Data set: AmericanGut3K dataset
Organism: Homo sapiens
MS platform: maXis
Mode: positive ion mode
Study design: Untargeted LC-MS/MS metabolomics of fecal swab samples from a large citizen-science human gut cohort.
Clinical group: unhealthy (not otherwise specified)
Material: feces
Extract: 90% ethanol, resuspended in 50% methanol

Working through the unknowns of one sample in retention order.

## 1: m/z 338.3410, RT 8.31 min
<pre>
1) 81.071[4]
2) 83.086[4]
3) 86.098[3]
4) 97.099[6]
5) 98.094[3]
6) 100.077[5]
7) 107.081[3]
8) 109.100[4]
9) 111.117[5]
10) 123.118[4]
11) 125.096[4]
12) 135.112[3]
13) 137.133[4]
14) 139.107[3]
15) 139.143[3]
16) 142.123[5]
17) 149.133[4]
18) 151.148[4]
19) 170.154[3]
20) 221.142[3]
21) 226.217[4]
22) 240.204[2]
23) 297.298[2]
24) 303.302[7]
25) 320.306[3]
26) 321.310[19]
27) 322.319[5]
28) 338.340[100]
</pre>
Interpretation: Composition C22H44NO+; not identified further.

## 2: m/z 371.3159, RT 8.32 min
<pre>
1) 83.049[10] [C5H7O+]
2) 91.061[5]
3) 101.058[14]
4) 111.045[29] [C6H7O2+]
5) 129.055[100] [C6H9O3+]
6) 131.070[6] [C6H11O3+]
7) 133.081[7]
8) 147.067[50]
9) 148.070[10]
10) 225.183[7]
11) 231.215[7]
12) 258.292[4]
13) 259.192[6]
14) 266.995[5]
15) 276.068[6]
16) 285.015[6]
17) 315.259[6]
18) 343.080[4]
19) 355.071[10]
20) 356.064[8]
21) 369.347[5]
</pre>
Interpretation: Tentatively Di(2-ethylhexyl) adipate, CCCCC(CC)COC(=O)CCCCC(=O)OCC(CC)CCCC (C22H42O4, [M+H]+). A better scan would help confirm this.
Possible structures for C22H42O4 [M+H]+ (probability): Di(2-ethylhexyl) adipate, CCCCC(CC)COC(=O)CCCCC(=O)OCC(CC)CCCC, p=0.52; Dioctyl adipate, CCCCCCCCOC(=O)CCCCC(=O)OCCCCCCCC, p=0.07; dioctan-2-yl hexanedioate, CCCCCCC(C)OC(=O)CCCCC(=O)OC(C)CCCCCC, p=0.03; other, p=0.38

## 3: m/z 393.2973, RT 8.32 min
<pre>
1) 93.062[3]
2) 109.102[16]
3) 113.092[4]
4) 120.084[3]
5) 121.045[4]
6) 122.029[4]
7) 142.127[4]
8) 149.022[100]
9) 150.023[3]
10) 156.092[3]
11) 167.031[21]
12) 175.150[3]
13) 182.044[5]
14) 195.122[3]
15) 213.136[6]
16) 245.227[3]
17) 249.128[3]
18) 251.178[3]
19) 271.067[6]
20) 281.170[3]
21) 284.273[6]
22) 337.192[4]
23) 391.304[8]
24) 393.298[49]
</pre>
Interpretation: Tentative composition C24H41O4+. A better scan would help confirm this. Some main peaks are unassigned, so the spectrum may be mixed.

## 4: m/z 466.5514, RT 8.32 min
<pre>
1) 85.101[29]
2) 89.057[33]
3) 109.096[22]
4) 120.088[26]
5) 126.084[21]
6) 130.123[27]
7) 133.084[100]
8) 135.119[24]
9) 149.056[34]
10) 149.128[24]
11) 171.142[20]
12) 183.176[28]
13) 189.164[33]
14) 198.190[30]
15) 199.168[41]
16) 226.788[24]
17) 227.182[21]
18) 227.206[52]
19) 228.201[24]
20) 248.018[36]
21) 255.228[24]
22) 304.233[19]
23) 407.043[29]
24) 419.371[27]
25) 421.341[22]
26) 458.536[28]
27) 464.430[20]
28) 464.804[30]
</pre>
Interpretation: Fragments with one fitting formula: 130.123 C7H16NO+, 85.101 C6H13+. No formula scored well. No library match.

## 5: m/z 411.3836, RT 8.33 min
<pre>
1) 83.089[2]
2) 96.086[2]
3) 97.096[6]
4) 98.016[3]
5) 109.060[4]
6) 109.101[100] [C8H13+]
7) 110.104[10]
8) 127.110[23]
9) 128.113[7]
10) 150.133[2]
11) 153.155[2]
12) 157.104[2]
13) 184.207[4]
14) 235.247[3]
15) 242.293[5]
16) 249.148[2]
17) 267.266[9] [C18H35O+ (C8H16O2 lost)]
18) 268.281[3]
19) 291.304[5] [C21H39+ (C5H12O3 lost)]
20) 312.190[2]
21) 313.254[2]
22) 321.184[2]
23) 330.318[2]
24) 345.114[2]
25) 393.287[3]
26) 393.371[4]
27) 411.378[5] [C26H51O3+ precursor]
</pre>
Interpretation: Composition C26H51O3+; not identified further. A better scan would help confirm this.

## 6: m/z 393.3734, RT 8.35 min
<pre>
1) 81.069[6] [C6H9+]
2) 82.074[6]
3) 109.101[100] [C8H13+]
4) 121.029[8]
5) 123.121[10]
6) 148.041[8]
7) 149.022[34]
8) 150.025[4]
9) 167.032[5]
10) 255.143[4]
11) 267.275[6]
12) 268.279[7]
13) 378.206[4]
14) 391.239[5]
15) 391.291[8]
16) 393.371[8] [C26H49O2+ precursor]
</pre>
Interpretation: Tentative composition C26H49O2+. A better scan would help confirm this.

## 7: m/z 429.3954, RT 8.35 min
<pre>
1) 81.068[1]
2) 95.082[1]
3) 97.100[1]
4) 109.101[100] [C8H13+]
5) 110.103[7]
6) 127.111[27] [C8H15O+]
7) 128.117[3]
8) 136.115[1]
9) 145.128[1]
10) 167.054[1]
11) 167.067[2]
12) 176.086[1]
13) 192.046[2]
14) 216.073[1]
15) 249.255[2]
16) 267.269[5] [C18H35O+ (C8H18O3 lost)]
17) 285.275[1]
18) 325.318[2]
19) 393.318[1]
20) 393.373[13] [C26H49O2+ (2 H2O lost)]
21) 394.370[2]
22) 409.168[1]
23) 411.387[11]
24) 412.375[3]
25) 427.296[1]
26) 427.341[1]
</pre>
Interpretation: Tentative composition C26H53O4+. A better scan would help confirm this.

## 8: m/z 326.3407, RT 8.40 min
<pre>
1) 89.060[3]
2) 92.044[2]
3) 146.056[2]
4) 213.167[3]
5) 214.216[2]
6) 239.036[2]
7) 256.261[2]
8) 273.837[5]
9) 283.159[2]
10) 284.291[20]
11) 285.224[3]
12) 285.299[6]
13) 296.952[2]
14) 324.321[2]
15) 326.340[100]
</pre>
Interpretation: Composition C21H44NO+; not identified further. A better scan would help confirm this.

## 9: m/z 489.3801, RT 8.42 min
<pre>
1) 91.054[3]
2) 93.067[3]
3) 96.090[4]
4) 97.093[3]
5) 123.120[3]
6) 133.064[3]
7) 183.106[3]
8) 255.035[3]
9) 265.175[2]
10) 283.269[2]
11) 295.328[4]
12) 310.211[4]
13) 311.249[10]
14) 311.293[100] [C20H39O2+ (C7H14O5 lost)]
15) 312.265[2]
16) 312.297[36]
17) 313.303[3]
18) 325.310[5] [C21H41O2+ (C6H12O5 lost)]
19) 340.333[3]
20) 371.336[4]
21) 390.374[3]
22) 402.252[2]
23) 442.848[3]
24) 447.294[3]
25) 452.292[2]
26) 486.431[3]
27) 487.326[3]
28) 487.365[3]
</pre>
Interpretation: Tentative composition C27H53O7+.

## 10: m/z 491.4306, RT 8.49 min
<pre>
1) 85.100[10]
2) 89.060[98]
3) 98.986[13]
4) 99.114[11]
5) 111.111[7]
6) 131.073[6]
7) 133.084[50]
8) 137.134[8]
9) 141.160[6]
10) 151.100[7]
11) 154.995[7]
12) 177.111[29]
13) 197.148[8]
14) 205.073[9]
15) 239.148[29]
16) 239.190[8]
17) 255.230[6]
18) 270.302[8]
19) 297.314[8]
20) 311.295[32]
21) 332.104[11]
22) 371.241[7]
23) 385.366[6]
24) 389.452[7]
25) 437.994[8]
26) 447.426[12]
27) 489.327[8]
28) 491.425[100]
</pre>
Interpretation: Fragments with one fitting formula: 89.060 C4H9O2+, 85.100 C6H13+. Commonly read as 89.060 (polyethylene glycol unit), though other structures fit. No formula scored well. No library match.

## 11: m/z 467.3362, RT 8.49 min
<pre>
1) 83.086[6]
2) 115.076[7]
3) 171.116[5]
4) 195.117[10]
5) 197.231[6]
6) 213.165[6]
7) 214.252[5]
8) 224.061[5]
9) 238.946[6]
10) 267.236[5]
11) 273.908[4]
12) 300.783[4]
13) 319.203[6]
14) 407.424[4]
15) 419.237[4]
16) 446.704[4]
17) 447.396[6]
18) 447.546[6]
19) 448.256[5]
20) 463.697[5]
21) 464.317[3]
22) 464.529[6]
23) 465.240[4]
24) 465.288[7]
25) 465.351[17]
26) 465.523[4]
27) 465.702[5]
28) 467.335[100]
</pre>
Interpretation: Tentative composition C27H47O6+. A better scan would help confirm this.

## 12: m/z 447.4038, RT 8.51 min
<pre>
1) 85.101[7] [C6H13+]
2) 89.060[57]
3) 111.109[5]
4) 133.086[31]
5) 177.114[5]
6) 189.165[6] [C14H21+]
7) 195.002[7]
8) 195.123[55] [C8H19O5+]
9) 196.125[9]
10) 197.227[9] [C14H29+]
11) 202.107[6]
12) 228.097[5]
13) 252.102[5]
14) 256.230[5]
15) 265.236[7]
16) 283.159[6]
17) 311.298[21]
18) 312.307[11]
19) 336.668[5]
20) 339.330[7]
21) 352.394[5]
22) 359.347[6]
23) 366.780[5]
24) 403.354[5]
25) 445.199[5]
26) 445.240[33]
27) 445.285[8]
28) 447.406[100] [C26H55O5+ precursor]
</pre>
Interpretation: Tentative composition C26H55O5+.
Possible structures for C26H54O5 [M+H]+ (probability): 2-[2-[2-(2-octadecoxyethoxy)ethoxy]ethoxy]ethanol, CCCCCCCCCCCCCCCCCCOCCOCCOCCOCCO, p=0.20; 1-[2-[2-(2-hydroxyethoxy)ethoxy]ethoxy]icosan-2-ol, CCCCCCCCCCCCCCCCCCC(O)COCCOCCOCCO, p=0.05; other, p=0.75

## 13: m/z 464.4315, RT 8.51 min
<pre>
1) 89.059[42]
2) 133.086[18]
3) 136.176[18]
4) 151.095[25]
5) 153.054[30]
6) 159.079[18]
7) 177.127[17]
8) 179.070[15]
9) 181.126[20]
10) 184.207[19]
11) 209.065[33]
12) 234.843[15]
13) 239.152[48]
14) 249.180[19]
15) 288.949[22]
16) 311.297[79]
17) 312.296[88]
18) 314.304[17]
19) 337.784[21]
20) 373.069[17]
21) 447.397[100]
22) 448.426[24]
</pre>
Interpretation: Tentative composition C26H58NO5+. A better scan would help confirm this. Some main peaks are unassigned, so the spectrum may be mixed.

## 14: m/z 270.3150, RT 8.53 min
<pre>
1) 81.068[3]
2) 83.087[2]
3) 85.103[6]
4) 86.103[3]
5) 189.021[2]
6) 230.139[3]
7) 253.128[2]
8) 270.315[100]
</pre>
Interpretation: Composition C18H40N+; not identified further. A better scan would help confirm this.

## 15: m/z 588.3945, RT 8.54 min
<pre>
1) 83.087[3]
2) 89.058[9]
3) 101.097[3]
4) 115.080[3]
5) 133.088[8]
6) 135.102[4]
7) 173.152[3]
8) 175.132[9] [C9H19O3+]
9) 183.171[3]
10) 199.132[3]
11) 227.160[4]
12) 227.200[100] [C14H27O2+]
13) 228.202[15]
14) 229.206[5]
15) 233.178[3]
16) 255.235[4]
17) 309.327[3]
18) 311.291[3]
19) 334.191[3]
20) 346.353[3]
21) 359.292[4]
22) 451.250[3]
23) 555.374[4]
24) 558.021[4]
25) 585.431[6]
26) 585.907[9]
27) 586.051[7]
28) 586.432[8]
</pre>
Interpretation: Tentative composition C27H58NO12+. This spectrum alone may not be enough to confirm it.

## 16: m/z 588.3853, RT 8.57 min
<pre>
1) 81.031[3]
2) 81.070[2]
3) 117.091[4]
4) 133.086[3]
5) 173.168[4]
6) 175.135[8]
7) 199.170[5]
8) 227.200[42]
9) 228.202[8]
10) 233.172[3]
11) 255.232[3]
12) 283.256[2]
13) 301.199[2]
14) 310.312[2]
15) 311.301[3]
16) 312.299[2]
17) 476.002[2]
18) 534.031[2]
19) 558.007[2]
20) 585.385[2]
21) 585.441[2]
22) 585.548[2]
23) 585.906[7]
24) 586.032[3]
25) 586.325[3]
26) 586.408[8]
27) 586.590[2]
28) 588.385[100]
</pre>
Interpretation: Fragments with one fitting formula: 133.086 C6H13O3+, 117.091 C6H13O2+, 81.070 C6H9+. No formula scored well. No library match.

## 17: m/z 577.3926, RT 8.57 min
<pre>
1) 81.070[3]
2) 83.087[2]
3) 117.056[4]
4) 163.104[2]
5) 175.134[6]
6) 188.130[3]
7) 199.165[2]
8) 215.122[3]
9) 227.200[100] [C14H27O2+]
10) 228.203[9]
11) 229.203[2]
12) 243.158[3]
13) 255.232[8] [C16H31O2+]
14) 257.176[3]
15) 261.262[2]
16) 279.244[3]
17) 291.228[2]
18) 309.272[2]
19) 311.283[2]
20) 317.329[2]
21) 334.240[2]
22) 357.363[2]
23) 397.396[3]
24) 537.314[3]
25) 561.505[2]
26) 575.325[2]
27) 575.377[7]
28) 577.395[3] [C30H57O10+ precursor]
</pre>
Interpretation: Tentative composition C30H57O10+. A better scan would help confirm this.
Possible structures for C30H56O10 [M+H]+ (probability): CCCCCCCCCCCC(O)CC(=O)OC(CCCCCCC)CC(=O)OC1OC(CO)C(O)C(O)C1O, p=0.09; C=C(C)C(=O)OCCOCCOCCOCCOCCOCCOCCOC(=O)CCCCCCCCCCC, p=0.07; CCCCCCCCCCCC(CC(=O)OC(=O)CC(O)CCCCCCC)OC1OC(CO)C(O)C(O)C1O, p=0.05; other, p=0.79

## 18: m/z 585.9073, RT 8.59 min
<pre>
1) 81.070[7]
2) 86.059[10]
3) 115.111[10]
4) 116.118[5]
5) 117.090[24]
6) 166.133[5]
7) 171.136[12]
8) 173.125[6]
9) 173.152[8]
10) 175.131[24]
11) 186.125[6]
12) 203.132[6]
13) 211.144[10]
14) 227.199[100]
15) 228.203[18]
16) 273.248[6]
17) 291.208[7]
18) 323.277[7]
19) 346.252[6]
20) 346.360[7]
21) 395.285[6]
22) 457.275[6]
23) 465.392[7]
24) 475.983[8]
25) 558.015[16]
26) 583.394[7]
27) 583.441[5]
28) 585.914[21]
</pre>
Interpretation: Fragments with one fitting formula: 116.118 C5H14N3+, 81.070 C6H9+. No formula scored well. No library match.

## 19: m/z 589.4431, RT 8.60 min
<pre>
1) 86.060[9]
2) 99.080[10] [C6H11O+]
3) 101.097[17] [C6H13O+]
4) 108.089[9]
5) 115.111[56] [C7H15O+]
6) 117.090[100] [C6H13O2+]
7) 135.100[20] [C6H15O3+]
8) 165.986[9]
9) 171.139[10]
10) 173.152[28]
11) 174.146[9]
12) 175.131[59] [C9H19O3+]
13) 227.199[25]
14) 228.199[10]
15) 231.204[11]
16) 233.175[14] [C12H25O4+]
17) 283.258[18]
18) 310.319[12]
19) 311.287[10]
20) 339.322[9]
21) 349.254[9]
22) 407.296[9]
23) 466.350[10]
24) 585.914[19]
25) 586.039[9]
26) 586.410[24]
27) 586.904[9]
28) 587.410[28]
</pre>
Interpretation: Tentative composition C36H61O6+. A better scan would help confirm this.
